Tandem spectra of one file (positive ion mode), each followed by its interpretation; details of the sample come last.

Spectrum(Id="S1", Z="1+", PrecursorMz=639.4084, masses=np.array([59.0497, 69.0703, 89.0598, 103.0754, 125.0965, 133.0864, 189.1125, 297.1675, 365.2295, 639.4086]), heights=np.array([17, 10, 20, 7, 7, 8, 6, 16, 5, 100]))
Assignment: Best ion formula, uncertain: C33H60NaO10+. Confidence 0.66. It comes off at 6.1 min.

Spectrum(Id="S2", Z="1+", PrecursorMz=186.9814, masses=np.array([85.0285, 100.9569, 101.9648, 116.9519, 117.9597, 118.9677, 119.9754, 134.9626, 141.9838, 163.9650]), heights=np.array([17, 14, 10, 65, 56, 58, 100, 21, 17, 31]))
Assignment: Likely inorganic or metal-containing ion. Confidence 0.80. It comes off at 6.1 min.

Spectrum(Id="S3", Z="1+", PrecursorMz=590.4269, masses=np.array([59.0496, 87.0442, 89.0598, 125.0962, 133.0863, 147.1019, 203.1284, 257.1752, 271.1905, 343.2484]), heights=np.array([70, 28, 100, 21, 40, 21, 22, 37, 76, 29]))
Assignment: Best ion formula, uncertain: C31H60NO9+. This scan alone may not settle the call. Confidence 0.72. It comes off at 6.1 min.
Candidates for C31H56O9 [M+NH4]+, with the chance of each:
  CCCCCCCCCc1ccc(OCCOCCOCCOCCOCCOCCOCCOCCO)cc1 0.25
  other 0.75

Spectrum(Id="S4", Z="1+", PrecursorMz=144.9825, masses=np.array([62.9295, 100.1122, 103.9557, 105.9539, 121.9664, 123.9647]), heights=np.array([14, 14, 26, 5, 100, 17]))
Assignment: Likely inorganic or metal-containing ion. Confidence 0.80. It comes off at 6.1 min.

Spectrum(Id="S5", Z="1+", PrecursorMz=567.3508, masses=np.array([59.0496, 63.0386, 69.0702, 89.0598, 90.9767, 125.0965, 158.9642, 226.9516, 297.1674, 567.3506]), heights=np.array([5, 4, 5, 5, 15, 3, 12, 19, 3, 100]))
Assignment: Best ion formula, uncertain: C29H52NaO9+. This scan alone may not settle the call. It comes off at 6.1 min.

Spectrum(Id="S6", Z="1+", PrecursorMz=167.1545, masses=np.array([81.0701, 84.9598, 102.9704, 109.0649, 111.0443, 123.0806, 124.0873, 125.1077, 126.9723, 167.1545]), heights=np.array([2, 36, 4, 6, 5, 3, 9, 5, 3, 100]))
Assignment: Mass differences fit C3H6 to 125.1077. Best ion formula, uncertain: C10H19N2+. This spectrum alone may not be enough to confirm it. It comes off at 6.2 min.

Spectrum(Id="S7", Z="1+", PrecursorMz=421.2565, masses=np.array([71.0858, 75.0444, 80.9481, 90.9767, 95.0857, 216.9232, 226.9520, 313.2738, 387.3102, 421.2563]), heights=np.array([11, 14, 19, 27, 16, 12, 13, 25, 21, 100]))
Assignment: Likely formula C22H38O6 ([M+Na]+, ion C22H38NaO6+). Another ion of the same compound would help confirm this. Confidence 0.82. It comes off at 6.2 min.

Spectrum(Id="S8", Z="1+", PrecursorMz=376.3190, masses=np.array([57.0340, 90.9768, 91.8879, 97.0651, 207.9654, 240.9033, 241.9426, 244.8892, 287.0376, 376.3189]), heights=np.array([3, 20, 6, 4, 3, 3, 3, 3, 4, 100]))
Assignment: Low-mass fragments fit 97.0651 C6H9O+, 57.0340 C3H5O+. No confident formula. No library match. It comes off at 6.2 min.

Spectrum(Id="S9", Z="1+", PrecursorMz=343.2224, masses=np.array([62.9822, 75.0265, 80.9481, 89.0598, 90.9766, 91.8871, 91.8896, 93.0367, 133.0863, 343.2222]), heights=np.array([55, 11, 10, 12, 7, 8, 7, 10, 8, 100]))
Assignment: Low-mass fragments fit 133.0863 C6H13O3+, 89.0598 C4H9O2+. Possible markers: 89.0598 (polyethylene glycol unit). No confident formula. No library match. It comes off at 6.2 min.

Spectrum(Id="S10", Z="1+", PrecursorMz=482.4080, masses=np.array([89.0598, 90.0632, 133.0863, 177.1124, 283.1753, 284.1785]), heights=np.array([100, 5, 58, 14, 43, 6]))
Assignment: Low-mass fragments fit 133.0863 C6H13O3+, 89.0598 C4H9O2+. Possible markers: 133.0863 (polyethylene glycol unit), 89.0598 (polyethylene glycol unit). No confident formula. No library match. It comes off at 6.2 min.

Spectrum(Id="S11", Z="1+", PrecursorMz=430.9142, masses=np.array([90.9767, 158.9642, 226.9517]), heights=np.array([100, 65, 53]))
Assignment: Probably not a sample metabolite as such: salt cluster ion, C6H6O12Na7+. Confidence 0.84. It comes off at 6.2 min.

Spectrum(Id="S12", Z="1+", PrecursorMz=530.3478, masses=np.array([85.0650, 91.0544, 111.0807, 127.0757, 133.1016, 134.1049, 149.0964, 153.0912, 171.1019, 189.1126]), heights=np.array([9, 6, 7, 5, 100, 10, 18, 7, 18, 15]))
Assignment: Assigned ions: 149.0964 C10H13O+, 133.1016 C10H13+. Likely formula C31H44O6 ([M+NH4]+, ion C31H48NO6+). Class: Benzene and substituted derivatives. Confidence 0.89. It comes off at 6.2 min.

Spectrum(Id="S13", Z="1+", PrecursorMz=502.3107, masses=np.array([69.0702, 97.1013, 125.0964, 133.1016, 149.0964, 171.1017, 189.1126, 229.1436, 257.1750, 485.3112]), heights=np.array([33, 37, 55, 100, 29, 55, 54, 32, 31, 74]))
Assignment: Low-mass fragments fit 171.1017 C9H15O3+, 133.1016 C10H13+, 125.0964 C8H13O+. No confident formula. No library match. It comes off at 6.2 min.

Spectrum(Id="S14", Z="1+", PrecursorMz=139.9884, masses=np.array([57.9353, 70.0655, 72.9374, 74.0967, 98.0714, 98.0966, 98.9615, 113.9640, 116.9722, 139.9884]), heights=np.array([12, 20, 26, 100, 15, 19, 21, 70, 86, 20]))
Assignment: Likely inorganic or metal-containing ion. This scan alone may not settle the call. Confidence 0.78. It comes off at 6.2 min.

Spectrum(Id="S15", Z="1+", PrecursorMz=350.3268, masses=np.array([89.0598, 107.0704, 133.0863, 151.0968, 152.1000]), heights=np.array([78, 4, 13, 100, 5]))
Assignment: Fragment formulas: 151.0968 C6H15O4+, 107.0704 C4H11O3+. Tentatively 2-[2-(2-tridecoxyethoxy)ethoxy]ethanol, CCCCCCCCCCCCCOCCOCCOCCO or a related isomer (C19H40O4, [M+NH4]+). Class: Organooxygen compounds. Confidence 0.50. It comes off at 6.2 min.
Candidates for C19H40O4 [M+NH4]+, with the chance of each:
  2-[2-(2-tridecoxyethoxy)ethoxy]ethanol, CCCCCCCCCCCCCOCCOCCOCCO 0.50
  2-[2-(2-tridecan-2-yloxyethoxy)ethoxy]ethanol, CCCCCCCCCCCC(C)OCCOCCOCCO 0.09
  other 0.41

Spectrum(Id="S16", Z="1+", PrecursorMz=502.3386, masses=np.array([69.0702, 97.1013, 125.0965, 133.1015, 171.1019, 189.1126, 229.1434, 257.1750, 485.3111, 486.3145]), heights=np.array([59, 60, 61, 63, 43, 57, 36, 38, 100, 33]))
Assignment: Assigned ions: 485.3111 C26H45O8+, 133.1015 C10H13+, 125.0965 C8H13O+. Likely formula C26H44O8 ([M+NH4]+, ion C26H48NO8+). Confidence 0.88. It comes off at 6.3 min.

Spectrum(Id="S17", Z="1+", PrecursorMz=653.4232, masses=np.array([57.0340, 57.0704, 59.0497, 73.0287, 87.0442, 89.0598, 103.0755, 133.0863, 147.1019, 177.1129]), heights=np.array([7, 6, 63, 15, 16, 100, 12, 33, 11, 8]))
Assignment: Low-mass fragments fit 133.0863 C6H13O3+, 89.0598 C4H9O2+, 59.0497 C3H7O+. Possible markers: 133.0863 (polyethylene glycol unit), 89.0598 (polyethylene glycol unit). No confident formula. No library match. It comes off at 6.3 min.

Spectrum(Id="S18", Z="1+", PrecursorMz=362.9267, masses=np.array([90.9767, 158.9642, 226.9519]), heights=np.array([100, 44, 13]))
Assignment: Probably not a sample metabolite as such: salt cluster ion, C5H5O10Na6+. Confidence 0.94. It comes off at 6.3 min.

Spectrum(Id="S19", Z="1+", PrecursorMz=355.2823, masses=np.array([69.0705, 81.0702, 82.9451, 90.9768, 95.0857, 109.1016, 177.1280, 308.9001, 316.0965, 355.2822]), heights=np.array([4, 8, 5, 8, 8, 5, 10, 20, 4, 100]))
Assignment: Best ion formula, uncertain: C19H40NaO4+. Another ion of the same compound would help confirm this. It comes off at 6.3 min.

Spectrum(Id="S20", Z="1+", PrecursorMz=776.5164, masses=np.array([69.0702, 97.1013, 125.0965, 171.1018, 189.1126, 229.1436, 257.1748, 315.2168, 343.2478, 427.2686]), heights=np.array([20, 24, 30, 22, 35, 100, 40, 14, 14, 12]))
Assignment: Likely formula C40H70O13 ([M+NH4]+, ion C40H74NO13+). Confidence 0.80. It comes off at 6.3 min.

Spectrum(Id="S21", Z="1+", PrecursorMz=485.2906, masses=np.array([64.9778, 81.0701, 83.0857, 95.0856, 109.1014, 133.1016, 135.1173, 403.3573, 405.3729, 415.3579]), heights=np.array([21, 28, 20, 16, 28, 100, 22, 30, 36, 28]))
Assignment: Best ion formula, uncertain: C29H41O6+. Confidence 0.55. It comes off at 6.3 min.

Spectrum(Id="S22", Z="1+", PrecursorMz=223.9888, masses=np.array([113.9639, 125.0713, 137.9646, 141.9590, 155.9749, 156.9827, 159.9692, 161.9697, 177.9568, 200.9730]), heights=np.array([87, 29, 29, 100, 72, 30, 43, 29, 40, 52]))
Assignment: Likely inorganic or metal-containing ion. Confidence 0.80. It comes off at 6.3 min.

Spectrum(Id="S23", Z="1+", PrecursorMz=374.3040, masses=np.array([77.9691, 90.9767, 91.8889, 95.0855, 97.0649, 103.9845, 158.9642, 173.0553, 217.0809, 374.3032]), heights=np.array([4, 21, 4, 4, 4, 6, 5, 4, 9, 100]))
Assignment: Best ion formula, uncertain: C22H41NNaO2+. Another ion of the same compound would help confirm this. It comes off at 6.3 min.

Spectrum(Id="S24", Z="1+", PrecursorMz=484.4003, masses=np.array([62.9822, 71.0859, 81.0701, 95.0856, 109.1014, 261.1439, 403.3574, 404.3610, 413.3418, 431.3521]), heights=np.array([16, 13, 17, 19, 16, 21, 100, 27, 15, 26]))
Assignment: Fragment formulas: 431.3521 C28H47O3+, 403.3574 C27H47O2+. Likely formula C28H50O5 ([M+NH4]+, ion C28H54NO5+). Confidence 0.88. It comes off at 6.3 min.

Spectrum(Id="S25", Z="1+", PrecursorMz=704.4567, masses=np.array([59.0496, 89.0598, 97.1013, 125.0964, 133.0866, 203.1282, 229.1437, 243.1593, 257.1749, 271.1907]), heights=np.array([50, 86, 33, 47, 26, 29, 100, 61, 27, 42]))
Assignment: Low-mass fragments fit 125.0964 C8H13O+, 89.0598 C4H9O2+, 59.0496 C3H7O+. Possible markers: 89.0598 (polyethylene glycol unit). Ranked ion formulas (unconfirmed): C36H66NO12+, score 0.12. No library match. It comes off at 6.4 min.

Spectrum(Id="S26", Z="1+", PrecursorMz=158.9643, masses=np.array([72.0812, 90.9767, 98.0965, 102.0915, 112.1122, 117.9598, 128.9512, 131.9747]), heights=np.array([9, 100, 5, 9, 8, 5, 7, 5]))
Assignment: Likely inorganic or metal-containing ion. This scan alone may not settle the call. Confidence 0.78. It comes off at 6.4 min.

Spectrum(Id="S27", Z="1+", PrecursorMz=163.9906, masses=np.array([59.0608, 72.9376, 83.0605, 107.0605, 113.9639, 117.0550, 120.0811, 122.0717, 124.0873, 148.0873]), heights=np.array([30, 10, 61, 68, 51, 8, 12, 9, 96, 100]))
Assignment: No confident formula. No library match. It comes off at 6.4 min.

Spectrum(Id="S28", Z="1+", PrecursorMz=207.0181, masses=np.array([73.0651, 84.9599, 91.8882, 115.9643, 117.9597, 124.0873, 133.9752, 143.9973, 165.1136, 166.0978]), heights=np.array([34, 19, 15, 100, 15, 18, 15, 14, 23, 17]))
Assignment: Likely inorganic or metal-containing ion. This scan alone may not settle the call. Confidence 0.78. It comes off at 6.4 min.

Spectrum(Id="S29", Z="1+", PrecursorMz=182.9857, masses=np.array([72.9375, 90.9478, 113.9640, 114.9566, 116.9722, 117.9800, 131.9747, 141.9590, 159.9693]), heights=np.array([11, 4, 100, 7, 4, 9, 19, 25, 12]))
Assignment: Likely inorganic or metal-containing ion. Confidence 0.80. It comes off at 6.4 min.

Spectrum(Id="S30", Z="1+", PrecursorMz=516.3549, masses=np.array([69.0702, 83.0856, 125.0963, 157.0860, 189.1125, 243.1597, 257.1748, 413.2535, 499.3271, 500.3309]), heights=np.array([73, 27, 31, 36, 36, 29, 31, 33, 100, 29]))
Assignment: Fragments: 499.3271 C27H47O8+, 69.0702 C5H9+. Best ion formula, uncertain: C27H50NO8+. Confidence 0.56. It comes off at 6.4 min.

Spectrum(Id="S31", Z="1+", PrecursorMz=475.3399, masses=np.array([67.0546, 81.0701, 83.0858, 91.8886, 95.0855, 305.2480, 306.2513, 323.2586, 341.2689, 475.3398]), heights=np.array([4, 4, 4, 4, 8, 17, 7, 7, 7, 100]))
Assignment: Best ion formula, uncertain: C27H48NaO5+. Another ion of the same compound would help confirm this. Confidence 0.68. It comes off at 6.5 min.

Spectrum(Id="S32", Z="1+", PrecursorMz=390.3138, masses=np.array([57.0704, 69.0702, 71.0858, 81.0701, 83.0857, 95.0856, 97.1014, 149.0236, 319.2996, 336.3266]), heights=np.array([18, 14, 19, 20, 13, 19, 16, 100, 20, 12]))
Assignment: Low-mass fragments fit 95.0856 C7H11+, 81.0701 C6H9+, 71.0858 C5H11+. Ranked ion formulas (unconfirmed): C21H45NO3P+, score 0.38. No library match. It comes off at 6.5 min.

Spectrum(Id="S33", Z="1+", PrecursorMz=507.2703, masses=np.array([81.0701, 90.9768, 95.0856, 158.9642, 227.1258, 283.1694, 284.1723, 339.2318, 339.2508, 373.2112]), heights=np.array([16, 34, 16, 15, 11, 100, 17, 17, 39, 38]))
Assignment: Best ion formula, uncertain: C26H39N2O8+. Confidence 0.55. It comes off at 6.5 min.

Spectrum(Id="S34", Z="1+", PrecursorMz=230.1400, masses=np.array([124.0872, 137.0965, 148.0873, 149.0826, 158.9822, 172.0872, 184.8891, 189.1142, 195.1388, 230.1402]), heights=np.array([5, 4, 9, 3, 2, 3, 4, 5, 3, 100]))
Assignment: Best ion formula, uncertain: C12H16N5+. Confidence 0.55. It comes off at 6.5 min.

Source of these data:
Source: Homo sapiens
Mass spectrometer: Q Exactive
Study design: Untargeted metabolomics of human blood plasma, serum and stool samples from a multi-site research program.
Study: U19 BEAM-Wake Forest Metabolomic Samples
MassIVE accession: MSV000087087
